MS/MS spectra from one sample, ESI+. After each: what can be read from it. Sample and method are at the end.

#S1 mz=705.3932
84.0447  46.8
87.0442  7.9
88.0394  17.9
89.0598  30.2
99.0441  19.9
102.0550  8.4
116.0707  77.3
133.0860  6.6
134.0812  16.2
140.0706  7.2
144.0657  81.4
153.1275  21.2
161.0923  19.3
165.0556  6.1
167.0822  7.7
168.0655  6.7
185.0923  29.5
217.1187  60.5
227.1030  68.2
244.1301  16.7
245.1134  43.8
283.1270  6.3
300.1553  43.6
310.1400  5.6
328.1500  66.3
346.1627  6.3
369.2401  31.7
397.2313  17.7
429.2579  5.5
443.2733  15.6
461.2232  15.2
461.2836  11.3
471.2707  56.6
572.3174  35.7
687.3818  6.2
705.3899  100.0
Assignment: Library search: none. No confident formula. By mass alone: 168.0655 C8H10NO3+, 167.0822 C8H11N2O2+, 161.0923 C6H13N2O3+, 153.1275 C10H17O+, 144.0657 C6H10NO3+, 140.0706 C7H10NO2+, 134.0812 C5H12NO3+, 116.0707 C5H10NO2+, 102.0550 C4H8NO2+, 99.0441 C5H7O2+, 89.0598 C4H9O2+, 88.0394 C3H6NO2+, 87.0442 C4H7O2+, 84.0447 C4H6NO+. Possible markers: 89.0598 (polyethylene glycol unit), 84.0447 (glutamate or glutamine fragment). Elutes at 8.3 min.

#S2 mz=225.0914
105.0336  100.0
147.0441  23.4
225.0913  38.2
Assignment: Likely Dibenzoylmethane, O=C(CC(=O)c1ccccc1)c1ccccc1 (C15H12O2, [M+H]+). Class: Linear 1,3-diarylpropanoids. Elutes at 10.5 min.
Chance of each structure for C15H12O2 [M+H]+: Dibenzoylmethane, O=C(CC(=O)c1ccccc1)c1ccccc1 (75%); none of these (25%)
Peak formulas, by exact mass: 225.0913: C15H13O2+ precursor; 147.0441: C9H7O2+ loss of C6H6; 105.0336: C7H5O+ benzoyl

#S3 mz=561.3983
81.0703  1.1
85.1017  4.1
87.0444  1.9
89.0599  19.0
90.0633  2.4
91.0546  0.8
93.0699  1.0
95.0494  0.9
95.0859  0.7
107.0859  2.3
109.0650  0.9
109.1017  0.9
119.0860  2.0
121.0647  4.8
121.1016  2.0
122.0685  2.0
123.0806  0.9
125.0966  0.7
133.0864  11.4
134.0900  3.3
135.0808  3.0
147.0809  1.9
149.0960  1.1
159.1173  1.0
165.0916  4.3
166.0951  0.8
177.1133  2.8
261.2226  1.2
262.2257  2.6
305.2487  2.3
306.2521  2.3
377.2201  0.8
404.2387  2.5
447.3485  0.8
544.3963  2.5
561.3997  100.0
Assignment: Ion C28H58NaO9+, likely [M+Na]+ of C28H58O9; structure open. This ion alone may not settle the call. Elutes at 10.9 min.
Peak formulas, by exact mass: 561.3997: C28H58NaO9+ precursor; 305.2487: C20H33O2+; 261.2226: C18H29O+; 177.1133: C8H17O4+; 165.0916: C10H13O2+; 159.1173: C12H15+; 149.0960: C10H13O+; 147.0809: C10H11O+; 135.0808: C9H11O+; 123.0806: C8H11O+; 121.1016: C9H13+; 121.0647: C8H9O+; 119.0860: C9H11+; 109.1017: C8H13+; 109.0650: C7H9O+; 107.0859: C8H11+; 95.0494: C6H7O+; 93.0699: C7H9+; 91.0546: C7H7+; 89.0599: C4H9O2+; 87.0444: C4H7O2+; 85.1017: C6H13+; 81.0703: C6H9+

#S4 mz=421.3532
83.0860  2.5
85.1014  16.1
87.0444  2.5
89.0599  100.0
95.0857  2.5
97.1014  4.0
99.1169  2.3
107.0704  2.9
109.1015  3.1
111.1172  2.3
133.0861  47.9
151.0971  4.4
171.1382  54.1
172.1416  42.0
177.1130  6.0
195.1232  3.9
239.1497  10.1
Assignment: Ion C23H49O6+, likely [M+H]+ of C23H48O6; structure open. Elutes at 11.1 min.
Chance of each structure for C23H48O6 [M+H]+: 2-[2-[2-[2-(2-tridecoxyethoxy)ethoxy]ethoxy]ethoxy]ethanol, CCCCCCCCCCCCCOCCOCCOCCOCCOCCO (26%); none of these (74%)
Peak formulas, by exact mass: 239.1497: C10H23O6+ loss of C13H26; 171.1382: C10H19O2+; 151.0971: C6H15O4+; 85.1014: C6H13+

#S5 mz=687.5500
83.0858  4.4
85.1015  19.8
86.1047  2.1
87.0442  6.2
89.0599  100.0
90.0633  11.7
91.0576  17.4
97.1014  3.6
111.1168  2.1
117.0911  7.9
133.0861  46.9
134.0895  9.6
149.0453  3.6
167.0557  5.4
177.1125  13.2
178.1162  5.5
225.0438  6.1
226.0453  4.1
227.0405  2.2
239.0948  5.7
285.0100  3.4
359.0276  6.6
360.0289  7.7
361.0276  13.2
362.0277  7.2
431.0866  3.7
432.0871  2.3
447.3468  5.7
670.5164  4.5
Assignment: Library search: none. No confident formula. By mass alone: 117.0911 C6H13O2+, 89.0599 C4H9O2+, 87.0442 C4H7O2+, 85.1015 C6H13+. Possible markers: 89.0599 (polyethylene glycol unit). Elutes at 11.5 min.

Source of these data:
Source given for the study: environmental samples
MS platform: Q Exactive
Sample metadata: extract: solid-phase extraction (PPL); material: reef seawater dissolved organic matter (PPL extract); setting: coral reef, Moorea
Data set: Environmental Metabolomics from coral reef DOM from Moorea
